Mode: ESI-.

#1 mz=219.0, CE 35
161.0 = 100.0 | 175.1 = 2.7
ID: Best ion formula, uncertain: C8H5Cl2O3-. A better scan would help confirm this. It comes off at 3.1 min.

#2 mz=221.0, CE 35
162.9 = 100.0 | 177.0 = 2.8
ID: Ion formula C8H5Cl2O3-; adduct and structure open. What was isolated is the M+2 isotope of that ion. It comes off at 3.1 min.

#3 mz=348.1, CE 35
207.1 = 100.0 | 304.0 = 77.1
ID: [M-H]- of C16H19N3O4S; a weak lead is Ampicillin, CC1(C)SC2C(NC(=O)C(N)c3ccccc3)C(=O)N2C1C(=O)O or something close to it. A better scan would help confirm this. It comes off at 3.1 min.
Ranked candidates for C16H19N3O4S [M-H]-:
- Ampicillin, CC1(C)SC2C(NC(=O)C(N)c3ccccc3)C(=O)N2C1C(=O)O 0.56
- CC1(C)SC2CN(NC(=O)Cc3ccccc3)C(=O)N2C1C(=O)O 0.06
- Penicillin T, CC1(C)SC2C(NC(=O)Cc3ccc(N)cc3)C(=O)N2C1C(=O)O 0.06
- cephradine, CC1=C(C(=O)O)N2C(=O)C(NC(=O)C(N)C3=CCC=CC3)C2SC1 0.04
- none of these 0.28

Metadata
Listed for the study as a whole: Jatropha curcas, blank sample
MS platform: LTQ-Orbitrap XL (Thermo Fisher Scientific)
This injection: organism: Jatropha curcas; isolate: KDRI2022_SE15_JC0001; dev stage: stage 1 (female flower-buds); tissue: fruit
Project: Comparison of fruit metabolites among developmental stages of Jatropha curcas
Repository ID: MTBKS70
